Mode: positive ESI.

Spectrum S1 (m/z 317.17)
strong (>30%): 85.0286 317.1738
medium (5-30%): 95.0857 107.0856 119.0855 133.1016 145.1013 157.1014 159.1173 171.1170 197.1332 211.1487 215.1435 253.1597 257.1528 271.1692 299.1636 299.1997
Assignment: Fragments with one fitting formula: 171.1170 C13H15+, 119.0855 C9H11+, 107.0856 C8H11+, 95.0857 C7H11+, 85.0286 C4H5O2+. Formula: undetermined. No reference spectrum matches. tR 483 s.

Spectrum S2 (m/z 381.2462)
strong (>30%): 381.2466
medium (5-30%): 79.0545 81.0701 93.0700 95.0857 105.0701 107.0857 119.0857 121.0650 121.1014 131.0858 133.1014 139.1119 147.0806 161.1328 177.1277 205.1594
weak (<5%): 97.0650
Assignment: Fragments with one fitting formula: 161.1328 C12H17+, 139.1119 C9H15O+, 131.0858 C10H11+, 121.1014 C9H13+, 121.0650 C8H9O+, 119.0857 C9H11+, 107.0857 C8H11+, 105.0701 C8H9+, 97.0650 C6H9O+, 95.0857 C7H11+, 93.0700 C7H9+, 81.0701 C6H9+, 79.0545 C6H7+. Formula: undetermined. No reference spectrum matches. tR 491 s.

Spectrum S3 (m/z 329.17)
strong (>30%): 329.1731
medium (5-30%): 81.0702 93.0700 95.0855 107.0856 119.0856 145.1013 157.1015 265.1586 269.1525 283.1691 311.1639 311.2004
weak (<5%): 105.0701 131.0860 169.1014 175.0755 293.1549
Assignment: Fragments with one fitting formula: 169.1014 C13H13+, 131.0860 C10H11+, 119.0856 C9H11+, 107.0856 C8H11+, 105.0701 C8H9+, 95.0855 C7H11+, 93.0700 C7H9+, 81.0702 C6H9+. Formula: undetermined. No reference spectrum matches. tR 500 s.

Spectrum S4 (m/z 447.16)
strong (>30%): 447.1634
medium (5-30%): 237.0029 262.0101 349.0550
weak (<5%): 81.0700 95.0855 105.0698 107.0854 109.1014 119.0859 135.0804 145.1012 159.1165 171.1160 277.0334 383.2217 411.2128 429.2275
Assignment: Fragments with one fitting formula: 135.0804 C9H11O+, 119.0859 C9H11+, 109.1014 C8H13+, 107.0854 C8H11+, 105.0698 C8H9+, 95.0855 C7H11+, 81.0700 C6H9+. Formula: undetermined. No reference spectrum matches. tR 497 s.

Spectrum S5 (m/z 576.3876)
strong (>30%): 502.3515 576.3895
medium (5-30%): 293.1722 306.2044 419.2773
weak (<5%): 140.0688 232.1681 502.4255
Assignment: Formula: undetermined. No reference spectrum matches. tR 503 s.

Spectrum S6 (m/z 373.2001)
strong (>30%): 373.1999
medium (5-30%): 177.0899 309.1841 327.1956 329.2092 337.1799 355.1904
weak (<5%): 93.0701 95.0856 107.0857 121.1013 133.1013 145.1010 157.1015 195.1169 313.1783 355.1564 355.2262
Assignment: Fragments with one fitting formula: 121.1013 C9H13+, 107.0857 C8H11+, 95.0856 C7H11+, 93.0701 C7H9+. Formula: undetermined. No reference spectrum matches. tR 504 s.

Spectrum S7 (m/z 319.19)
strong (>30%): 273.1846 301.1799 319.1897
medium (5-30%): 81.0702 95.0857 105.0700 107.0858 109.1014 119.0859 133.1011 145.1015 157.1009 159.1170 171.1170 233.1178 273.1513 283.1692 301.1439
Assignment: Fragments with one fitting formula: 171.1170 C13H15+, 119.0859 C9H11+, 109.1014 C8H13+, 107.0858 C8H11+, 105.0700 C8H9+, 95.0857 C7H11+, 81.0702 C6H9+. Formula: undetermined. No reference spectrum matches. tR 483 s.

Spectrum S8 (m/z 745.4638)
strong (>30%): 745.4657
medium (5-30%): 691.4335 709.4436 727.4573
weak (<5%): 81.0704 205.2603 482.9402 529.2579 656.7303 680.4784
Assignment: Fragments with one fitting formula: 81.0704 C6H9+. Formula: undetermined. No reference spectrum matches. tR 489 s.

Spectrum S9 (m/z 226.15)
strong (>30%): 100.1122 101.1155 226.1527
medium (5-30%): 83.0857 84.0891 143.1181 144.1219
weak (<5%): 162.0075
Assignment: Formula: undetermined. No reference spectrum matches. tR 505 s.

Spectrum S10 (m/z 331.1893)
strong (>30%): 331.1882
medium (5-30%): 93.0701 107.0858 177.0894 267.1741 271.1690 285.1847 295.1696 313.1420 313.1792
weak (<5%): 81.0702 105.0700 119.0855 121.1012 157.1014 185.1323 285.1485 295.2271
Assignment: Fragments with one fitting formula: 121.1012 C9H13+, 119.0855 C9H11+, 107.0858 C8H11+, 105.0700 C8H9+, 93.0701 C7H9+, 81.0702 C6H9+. Formula: undetermined. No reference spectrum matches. tR 491 s.

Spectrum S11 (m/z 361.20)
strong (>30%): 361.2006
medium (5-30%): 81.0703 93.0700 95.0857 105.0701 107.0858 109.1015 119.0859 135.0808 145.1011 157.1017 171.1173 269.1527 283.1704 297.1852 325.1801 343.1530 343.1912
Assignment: Fragments with one fitting formula: 171.1173 C13H15+, 135.0808 C9H11O+, 119.0859 C9H11+, 109.1015 C8H13+, 107.0858 C8H11+, 105.0701 C8H9+, 95.0857 C7H11+, 93.0700 C7H9+, 81.0703 C6H9+. Formula: undetermined. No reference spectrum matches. tR 500 s.

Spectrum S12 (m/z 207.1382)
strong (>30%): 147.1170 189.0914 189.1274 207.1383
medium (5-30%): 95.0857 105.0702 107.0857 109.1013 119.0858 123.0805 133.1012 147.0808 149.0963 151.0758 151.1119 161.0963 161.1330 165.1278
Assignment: Fragments with one fitting formula: 165.1278 C11H17O+, 161.1330 C12H17+, 151.1119 C10H15O+, 151.0758 C9H11O2+, 149.0963 C10H13O+, 147.1170 C11H15+, 123.0805 C8H11O+, 119.0858 C9H11+, 109.1013 C8H13+, 107.0857 C8H11+, 105.0702 C8H9+, 95.0857 C7H11+. Formula: undetermined. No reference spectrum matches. tR 503 s.

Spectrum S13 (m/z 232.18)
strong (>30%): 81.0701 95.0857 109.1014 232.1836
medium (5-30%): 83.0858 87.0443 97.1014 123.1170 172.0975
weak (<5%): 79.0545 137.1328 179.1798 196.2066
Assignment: Fragments with one fitting formula: 123.1170 C9H15+, 109.1014 C8H13+, 97.1014 C7H13+, 95.0857 C7H11+, 83.0858 C6H11+, 81.0701 C6H9+. Formula: undetermined. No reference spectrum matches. tR 489 s.

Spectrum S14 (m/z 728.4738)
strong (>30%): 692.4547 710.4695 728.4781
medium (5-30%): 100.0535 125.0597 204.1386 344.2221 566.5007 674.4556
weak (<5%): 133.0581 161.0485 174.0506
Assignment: Fragments with one fitting formula: 125.0597 C7H9O2+. Formula: undetermined. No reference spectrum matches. tR 479 s.

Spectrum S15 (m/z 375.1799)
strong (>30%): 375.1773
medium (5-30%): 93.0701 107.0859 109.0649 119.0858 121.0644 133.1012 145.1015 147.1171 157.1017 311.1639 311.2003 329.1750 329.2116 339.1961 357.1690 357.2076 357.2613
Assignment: Fragments with one fitting formula: 147.1171 C11H15+, 119.0858 C9H11+, 109.0649 C7H9O+, 107.0859 C8H11+, 93.0701 C7H9+. Formula: undetermined. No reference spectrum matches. tR 482 s.

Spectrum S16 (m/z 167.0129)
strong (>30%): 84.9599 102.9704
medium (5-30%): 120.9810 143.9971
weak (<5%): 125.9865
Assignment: Likely inorganic or metal-containing ion. tR 501 s.

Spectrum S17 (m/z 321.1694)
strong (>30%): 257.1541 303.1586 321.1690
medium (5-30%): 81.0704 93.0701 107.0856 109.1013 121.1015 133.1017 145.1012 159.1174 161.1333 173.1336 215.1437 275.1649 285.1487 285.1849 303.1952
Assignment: Fragments with one fitting formula: 161.1333 C12H17+, 121.1015 C9H13+, 109.1013 C8H13+, 107.0856 C8H11+, 93.0701 C7H9+, 81.0704 C6H9+. Formula: undetermined. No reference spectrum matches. tR 487 s.

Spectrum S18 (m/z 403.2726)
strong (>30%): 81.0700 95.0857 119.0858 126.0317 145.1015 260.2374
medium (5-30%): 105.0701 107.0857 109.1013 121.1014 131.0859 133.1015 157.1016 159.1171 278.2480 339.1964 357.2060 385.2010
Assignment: Fragments with one fitting formula: 131.0859 C10H11+, 121.1014 C9H13+, 119.0858 C9H11+, 109.1013 C8H13+, 107.0857 C8H11+, 105.0701 C8H9+, 95.0857 C7H11+, 81.0700 C6H9+. Formula: undetermined. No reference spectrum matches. tR 503 s.

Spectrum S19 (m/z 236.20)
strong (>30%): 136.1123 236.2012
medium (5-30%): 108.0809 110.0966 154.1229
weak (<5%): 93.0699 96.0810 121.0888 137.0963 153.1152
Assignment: Fragments with one fitting formula: 154.1229 C9H16NO+, 137.0963 C9H13O+, 136.1123 C9H14N+, 110.0966 C7H12N+, 108.0809 C7H10N+. Formula: undetermined. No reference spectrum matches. tR 494 s.

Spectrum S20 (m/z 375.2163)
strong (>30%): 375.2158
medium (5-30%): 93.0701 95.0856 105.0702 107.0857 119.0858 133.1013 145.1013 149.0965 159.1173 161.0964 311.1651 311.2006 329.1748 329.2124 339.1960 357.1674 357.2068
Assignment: Fragments with one fitting formula: 149.0965 C10H13O+, 119.0858 C9H11+, 107.0857 C8H11+, 105.0702 C8H9+, 95.0856 C7H11+, 93.0701 C7H9+. Formula: undetermined. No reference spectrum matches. tR 487 s.

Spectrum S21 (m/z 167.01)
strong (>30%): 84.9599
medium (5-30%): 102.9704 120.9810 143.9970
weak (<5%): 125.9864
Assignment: Likely calcium adduct ion: CaC3H8N2O2Na+. tR 490 s.

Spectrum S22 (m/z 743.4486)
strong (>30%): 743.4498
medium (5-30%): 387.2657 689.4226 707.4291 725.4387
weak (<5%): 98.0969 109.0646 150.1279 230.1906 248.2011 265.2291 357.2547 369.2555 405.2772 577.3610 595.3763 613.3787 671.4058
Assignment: Fragments with one fitting formula: 98.0969 C6H12N+. Formula: undetermined. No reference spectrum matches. tR 487 s.

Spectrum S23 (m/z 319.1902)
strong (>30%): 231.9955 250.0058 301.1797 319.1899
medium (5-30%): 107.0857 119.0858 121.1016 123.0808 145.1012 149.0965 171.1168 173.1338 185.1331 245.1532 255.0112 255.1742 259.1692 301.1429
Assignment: Fragments with one fitting formula: 171.1168 C13H15+, 149.0965 C10H13O+, 123.0808 C8H11O+, 121.1016 C9H13+, 119.0858 C9H11+, 107.0857 C8H11+. Formula: undetermined. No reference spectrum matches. tR 504 s.

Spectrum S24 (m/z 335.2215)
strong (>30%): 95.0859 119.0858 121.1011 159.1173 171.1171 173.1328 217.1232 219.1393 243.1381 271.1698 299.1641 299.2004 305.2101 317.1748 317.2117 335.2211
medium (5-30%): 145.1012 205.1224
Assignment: Fragments with one fitting formula: 173.1328 C13H17+, 171.1171 C13H15+, 121.1011 C9H13+, 119.0858 C9H11+, 95.0859 C7H11+. Formula: undetermined. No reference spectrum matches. tR 481 s.

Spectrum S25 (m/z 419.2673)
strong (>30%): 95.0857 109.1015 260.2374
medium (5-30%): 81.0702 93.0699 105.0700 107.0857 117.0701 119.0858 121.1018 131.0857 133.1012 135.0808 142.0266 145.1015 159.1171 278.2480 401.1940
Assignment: Fragments with one fitting formula: 135.0808 C9H11O+, 131.0857 C10H11+, 121.1018 C9H13+, 119.0858 C9H11+, 117.0701 C9H9+, 109.1015 C8H13+, 107.0857 C8H11+, 105.0700 C8H9+, 95.0857 C7H11+, 93.0699 C7H9+, 81.0702 C6H9+. Formula: undetermined. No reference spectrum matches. tR 505 s.

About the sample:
Source given for the study: environmental samples
MS platform: Q Exactive
Sample metadata: latitude and longitude as deposited: 34.85 N, 121.49 W; material: seawater dissolved organic matter; method: C18 reverse phase, positive ESI, Q Exactive; extract: PPL solid-phase extraction, methanol elution
Title: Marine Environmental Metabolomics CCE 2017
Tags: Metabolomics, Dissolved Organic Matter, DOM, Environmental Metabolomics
